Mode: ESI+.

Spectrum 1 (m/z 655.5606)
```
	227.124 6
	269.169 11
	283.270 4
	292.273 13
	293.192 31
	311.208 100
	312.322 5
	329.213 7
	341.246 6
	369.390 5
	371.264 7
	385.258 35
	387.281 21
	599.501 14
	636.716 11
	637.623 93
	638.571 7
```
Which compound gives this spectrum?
The ion is C43H75O4+. A better scan would help confirm this. Much of the strong signal is not assigned to this ion. tR 3392 s.

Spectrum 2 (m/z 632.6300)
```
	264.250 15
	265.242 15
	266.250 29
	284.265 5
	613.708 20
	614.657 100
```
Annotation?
The ion is C42H82NO2+. A better scan would help confirm this. Much of the strong signal is not assigned to this ion. tR 3449 s.

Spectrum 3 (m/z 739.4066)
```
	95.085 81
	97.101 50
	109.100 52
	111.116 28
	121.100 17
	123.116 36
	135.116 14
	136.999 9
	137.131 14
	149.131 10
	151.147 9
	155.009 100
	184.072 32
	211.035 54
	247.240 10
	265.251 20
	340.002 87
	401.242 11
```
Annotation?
Fragments with one fitting formula: 151.147 C11H19+, 149.131 C11H17+, 137.131 C10H17+, 135.116 C10H15+, 123.116 C9H15+, 121.100 C9H13+, 111.116 C8H15+, 109.100 C8H13+, 97.101 C7H13+, 95.085 C7H11+. Formula: undetermined. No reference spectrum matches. tR 3372 s.

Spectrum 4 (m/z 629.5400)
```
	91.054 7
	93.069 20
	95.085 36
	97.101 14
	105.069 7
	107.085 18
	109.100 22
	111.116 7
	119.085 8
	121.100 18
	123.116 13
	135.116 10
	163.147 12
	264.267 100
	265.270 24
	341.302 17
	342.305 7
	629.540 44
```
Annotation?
Fragments with one fitting formula: 163.147 C12H19+, 135.116 C10H15+, 123.116 C9H15+, 121.100 C9H13+, 119.085 C9H11+, 111.116 C8H15+, 109.100 C8H13+, 107.085 C8H11+, 105.069 C8H9+, 97.101 C7H13+, 95.085 C7H11+, 93.069 C7H9+, 91.054 C7H7+. Formula candidates: C36H73N2O6+ (score 0.43, explains 90%). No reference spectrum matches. tR 3370 s.

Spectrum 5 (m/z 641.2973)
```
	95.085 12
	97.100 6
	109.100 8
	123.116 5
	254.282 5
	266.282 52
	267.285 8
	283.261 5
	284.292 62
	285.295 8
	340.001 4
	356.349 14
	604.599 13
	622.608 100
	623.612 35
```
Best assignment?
Fragments with one fitting formula: 109.100 C8H13+, 97.100 C7H13+, 95.085 C7H11+. Formula: undetermined. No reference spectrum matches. tR 3306 s.

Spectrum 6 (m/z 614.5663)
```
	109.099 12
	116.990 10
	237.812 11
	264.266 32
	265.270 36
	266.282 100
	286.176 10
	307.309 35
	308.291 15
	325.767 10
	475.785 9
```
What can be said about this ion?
Ion formula probably C37H76NO5+. A better scan would help confirm this. tR 3436 s.
Peak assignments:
- 264.266 C18H34N+
- 266.282 C18H36N+

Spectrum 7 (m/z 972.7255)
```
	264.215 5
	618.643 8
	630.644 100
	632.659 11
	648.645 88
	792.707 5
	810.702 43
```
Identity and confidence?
The ion is C54H102NO13+. A better scan would help confirm this. tR 3336 s.

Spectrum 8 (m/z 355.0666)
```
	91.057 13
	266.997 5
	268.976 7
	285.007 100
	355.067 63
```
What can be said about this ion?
Likely siloxane background ion. tR 3398 s.

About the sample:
Source: Homo sapiens
Instrument: LTQ Orbitrap Velos
Preparation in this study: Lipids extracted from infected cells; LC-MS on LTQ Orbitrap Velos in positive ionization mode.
Run details: dose: MOI 5; strain: 2B4; treatment: mock infection; method: lipidomics, positive ionization, LTQ Orbitrap Velos; time: 24 h post-infection; material: cells
Title: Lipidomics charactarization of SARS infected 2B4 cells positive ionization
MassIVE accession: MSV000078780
